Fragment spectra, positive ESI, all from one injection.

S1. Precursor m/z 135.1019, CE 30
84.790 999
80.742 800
Composition C6H15O3+; not identified further. This scan alone may not settle the call. Some main peaks are unassigned, so the spectrum may be mixed. Retention time: 13.6 min.

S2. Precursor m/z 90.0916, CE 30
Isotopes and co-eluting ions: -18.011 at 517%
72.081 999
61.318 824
Likely formula C4H11NO ([M+H]+, ion C4H12NO+). This scan alone may not settle the call. Retention time: 13.6 min.
Peak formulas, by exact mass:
  72.081 C4H10N+ loss of H2O
Candidates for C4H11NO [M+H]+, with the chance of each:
  Dimethylethanolamine, CN(C)CCO 0.32
  N-methylpropan-1-amine oxide, CCC[NH+](C)[O-] 0.14
  N-methyl-N-propan-2-ylhydroxylamine, CC(C)N(C)O 0.06
  none of these 0.48

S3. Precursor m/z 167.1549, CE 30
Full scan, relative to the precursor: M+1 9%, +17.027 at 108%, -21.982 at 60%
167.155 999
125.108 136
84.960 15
Composition C10H19N2+; not identified further. Retention time: 13.6 min.
Peak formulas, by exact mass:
  125.108 C7H13N2+ loss of C3H6
  167.155 C10H19N2+ (precursor)

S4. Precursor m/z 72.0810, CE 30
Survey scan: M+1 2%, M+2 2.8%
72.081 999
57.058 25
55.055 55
Likely formula C4H9N ([M+H]+, ion C4H10N+). Retention time: 13.6 min.
Peak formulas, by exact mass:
  55.055 C4H7+ loss of NH3
  72.081 C4H10N+ (precursor)
Candidates, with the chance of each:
  Pyrrolidine, C1CCNC1 as [M+H]+ 0.25
  1-amino-2-methylpropan-2-ol, CC(C)(O)CN as [M+H-H2O]+ 0.05
  none of these 0.70

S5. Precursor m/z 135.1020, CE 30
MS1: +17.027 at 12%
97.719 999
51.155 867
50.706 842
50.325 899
Best ion formula, uncertain: C6H15O3+. This scan alone may not settle the call. Some main peaks are unassigned, so the spectrum may be mixed. Retention time: 13.6 min.

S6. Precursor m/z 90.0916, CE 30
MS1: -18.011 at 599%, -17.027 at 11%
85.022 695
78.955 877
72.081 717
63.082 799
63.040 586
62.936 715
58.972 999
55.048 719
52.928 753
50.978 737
Likely formula C4H11NO ([M+H]+, ion C4H12NO+). Some main peaks are unassigned, so the spectrum may be mixed. Retention time: 13.6 min.

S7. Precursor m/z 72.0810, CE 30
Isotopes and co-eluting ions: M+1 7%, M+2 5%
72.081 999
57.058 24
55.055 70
Likely formula C4H9N ([M+H]+, ion C4H10N+). Retention time: 13.7 min.
Peak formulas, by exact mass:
  55.055 C4H7+ loss of NH3
  72.081 C4H10N+ (precursor)
Candidates, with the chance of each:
  Pyrrolidine, C1CCNC1 as [M+H]+ 0.25
  1-amino-2-methylpropan-2-ol, CC(C)(O)CN as [M+H-H2O]+ 0.05
  none of these 0.70

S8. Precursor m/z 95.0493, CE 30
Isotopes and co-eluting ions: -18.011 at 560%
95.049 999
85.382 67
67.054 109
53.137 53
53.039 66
Likely formula C6H6O ([M+H]+, ion C6H7O+). Retention time: 13.7 min.
Peak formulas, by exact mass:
  53.039 C4H5+ loss of C2H2O
  67.054 C5H7+ loss of CO
  95.049 C6H7O+ (precursor)
Candidates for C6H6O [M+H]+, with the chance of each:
  Phenol, Oc1ccccc1 0.41
  bicyclo[2.2.0]hex-5-en-2-one, O=C1CC2C=CC12 0.04
  none of these 0.55

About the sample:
Organism or sample type: Homo sapiens
Mass spectrometer: Thermo Q Exactive Plus Orbitrap
Sample: time: time point 6; material: jejunum lumen supernatant; method: HILIC, positive mode; factor: Time point 6
Data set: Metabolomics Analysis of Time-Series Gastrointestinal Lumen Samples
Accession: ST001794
